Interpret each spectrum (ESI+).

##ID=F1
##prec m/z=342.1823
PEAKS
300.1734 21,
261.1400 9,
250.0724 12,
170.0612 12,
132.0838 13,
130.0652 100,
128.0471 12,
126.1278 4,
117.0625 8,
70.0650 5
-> Neutral losses: C2H2O to 300.1734. Small ions: 130.0652 C9H8N+. Often a marker: 130.0652 (indole methylene); isomers are possible. Candidate ion formulas, none certain: C17H29NO4P+ (72% of fragment height). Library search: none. tR 926 s.

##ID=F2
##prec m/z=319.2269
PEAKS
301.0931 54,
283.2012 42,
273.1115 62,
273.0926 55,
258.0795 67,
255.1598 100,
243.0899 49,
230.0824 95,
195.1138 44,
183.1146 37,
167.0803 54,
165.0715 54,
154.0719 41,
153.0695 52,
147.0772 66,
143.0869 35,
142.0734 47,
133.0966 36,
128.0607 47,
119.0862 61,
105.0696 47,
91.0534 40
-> Ion formula probably C20H31O3+. Much of the strong signal is not assigned to this ion. tR 928 s.

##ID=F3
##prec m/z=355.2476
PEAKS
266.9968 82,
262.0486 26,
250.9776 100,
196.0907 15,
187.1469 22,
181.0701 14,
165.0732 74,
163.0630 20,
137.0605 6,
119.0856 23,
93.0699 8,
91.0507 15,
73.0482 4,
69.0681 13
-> Small ions: 119.0856 C9H11+, 93.0699 C7H9+. No confident formula. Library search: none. tR 934 s.

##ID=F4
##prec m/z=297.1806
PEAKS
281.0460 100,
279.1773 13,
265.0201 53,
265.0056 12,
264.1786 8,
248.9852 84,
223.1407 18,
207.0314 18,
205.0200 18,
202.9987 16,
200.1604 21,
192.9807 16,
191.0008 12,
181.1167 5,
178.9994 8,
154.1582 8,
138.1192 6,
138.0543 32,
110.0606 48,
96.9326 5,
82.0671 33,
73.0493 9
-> Reads as siloxane background ion. tR 936 s.

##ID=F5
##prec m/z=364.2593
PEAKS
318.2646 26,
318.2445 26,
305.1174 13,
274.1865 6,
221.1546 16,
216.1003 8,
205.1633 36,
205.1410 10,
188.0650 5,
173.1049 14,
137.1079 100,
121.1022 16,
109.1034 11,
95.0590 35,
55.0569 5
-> Small ions: 137.1079 C8H13N2+, 121.1022 C9H13+. No confident formula. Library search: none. tR 937 s.

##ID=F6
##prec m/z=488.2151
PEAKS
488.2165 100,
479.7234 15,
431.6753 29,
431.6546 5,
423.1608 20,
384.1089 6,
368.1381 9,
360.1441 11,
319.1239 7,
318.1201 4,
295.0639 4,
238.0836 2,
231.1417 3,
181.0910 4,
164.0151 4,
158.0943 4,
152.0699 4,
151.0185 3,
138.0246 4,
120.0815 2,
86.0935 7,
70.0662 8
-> Small ions: 120.0815 C8H10N+, 70.0662 C4H8N+. Often a marker: 70.0662 (proline immonium); isomers are possible. No confident formula. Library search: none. tR 938 s.

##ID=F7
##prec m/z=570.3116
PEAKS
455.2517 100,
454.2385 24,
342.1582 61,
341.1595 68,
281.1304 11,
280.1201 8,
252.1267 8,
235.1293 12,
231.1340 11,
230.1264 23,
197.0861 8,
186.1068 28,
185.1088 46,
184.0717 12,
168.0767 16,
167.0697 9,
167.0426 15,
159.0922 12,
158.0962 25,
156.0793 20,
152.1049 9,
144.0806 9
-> C29H41N6O6+; most likely C29H40N6O6 as [M+H]+. No structure assigned. The selected precursor is its M+1 isotope peak. tR 939 s.

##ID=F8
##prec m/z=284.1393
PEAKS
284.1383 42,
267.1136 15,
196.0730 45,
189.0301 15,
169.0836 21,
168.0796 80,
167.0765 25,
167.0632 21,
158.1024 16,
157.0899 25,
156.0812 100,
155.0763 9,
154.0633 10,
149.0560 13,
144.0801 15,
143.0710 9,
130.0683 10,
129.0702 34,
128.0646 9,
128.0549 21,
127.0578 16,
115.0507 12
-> Neutral losses: NH3 to 267.1136. Small ions: 156.0812 C11H10N+, 129.0702 C10H9+. No confident formula. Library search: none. tR 940 s.

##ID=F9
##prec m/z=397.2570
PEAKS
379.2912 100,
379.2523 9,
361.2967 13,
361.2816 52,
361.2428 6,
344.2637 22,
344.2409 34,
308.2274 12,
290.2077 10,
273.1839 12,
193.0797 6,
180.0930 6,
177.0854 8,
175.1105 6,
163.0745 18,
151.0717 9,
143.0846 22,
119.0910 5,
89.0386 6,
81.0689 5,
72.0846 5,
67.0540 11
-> Neutral losses: HCl to 361.2816. Small ions: 89.0386 C7H5+, 67.0540 C5H7+. No confident formula. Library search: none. tR 940 s.

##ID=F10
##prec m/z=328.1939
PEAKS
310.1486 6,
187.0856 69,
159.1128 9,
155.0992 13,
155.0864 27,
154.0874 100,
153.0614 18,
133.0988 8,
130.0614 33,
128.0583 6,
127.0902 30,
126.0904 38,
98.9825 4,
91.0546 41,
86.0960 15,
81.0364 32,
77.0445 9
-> Small ions: 155.0864 C12H11+, 154.0874 C8H12NO2+, 91.0546 C7H7+, 86.0960 C5H12N+. Often a marker: 91.0546 (benzyl or tropylium), 86.0960 (leucine or isoleucine immonium); isomers are possible. No confident formula. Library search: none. tR 943 s.

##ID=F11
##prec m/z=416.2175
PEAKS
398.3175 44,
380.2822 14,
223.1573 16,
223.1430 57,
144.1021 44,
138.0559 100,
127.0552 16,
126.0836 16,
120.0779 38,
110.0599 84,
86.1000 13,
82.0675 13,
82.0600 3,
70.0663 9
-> Small ions: 138.0559 C7H8NO2+, 127.0552 C10H7+, 70.0663 C4H8N+. Candidate ion formulas, none certain: C22H30N3O5+ (68% of fragment height); C20H35NO6P+ (68% of fragment height). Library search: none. tR 943 s.

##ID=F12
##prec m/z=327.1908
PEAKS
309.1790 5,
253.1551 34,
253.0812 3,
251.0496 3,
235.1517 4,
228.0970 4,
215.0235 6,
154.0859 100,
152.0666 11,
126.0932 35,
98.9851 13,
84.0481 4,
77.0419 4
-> Ion formula probably C16H27N2O5+. tR 944 s.
Fragment ions: 309.1790 C16H25N2O4+ (H2O lost); 253.1551 C13H21N2O3+ (C3H6O2 lost); 154.0859 C8H12NO2+

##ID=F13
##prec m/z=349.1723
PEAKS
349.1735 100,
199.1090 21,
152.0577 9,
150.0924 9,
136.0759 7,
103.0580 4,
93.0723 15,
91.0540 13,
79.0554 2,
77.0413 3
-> Small ions: 150.0924 C9H12NO+, 91.0540 C7H7+, 79.0554 C6H7+. Often a marker: 91.0540 (benzyl or tropylium); isomers are possible. No confident formula. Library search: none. tR 945 s.

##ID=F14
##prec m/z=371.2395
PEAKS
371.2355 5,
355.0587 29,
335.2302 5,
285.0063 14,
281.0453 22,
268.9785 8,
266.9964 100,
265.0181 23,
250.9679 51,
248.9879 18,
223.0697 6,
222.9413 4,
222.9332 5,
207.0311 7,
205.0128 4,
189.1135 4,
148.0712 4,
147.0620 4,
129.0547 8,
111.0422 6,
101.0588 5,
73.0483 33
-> Reads as siloxane background ion. tR 946 s.

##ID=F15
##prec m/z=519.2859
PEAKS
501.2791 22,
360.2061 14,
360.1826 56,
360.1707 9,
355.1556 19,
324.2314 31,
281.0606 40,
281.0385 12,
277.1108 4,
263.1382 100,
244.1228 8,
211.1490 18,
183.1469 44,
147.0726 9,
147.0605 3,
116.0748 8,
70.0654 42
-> Neutral losses: H2O to 501.2791. Small ions: 70.0654 C4H8N+. Often a marker: 70.0654 (proline immonium); isomers are possible. No confident formula. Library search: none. tR 946 s.

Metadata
Source given for the study: vinegar
MS platform: Agilent 5977B,  TripleTOF5600
Material: commercial vinegar
Project: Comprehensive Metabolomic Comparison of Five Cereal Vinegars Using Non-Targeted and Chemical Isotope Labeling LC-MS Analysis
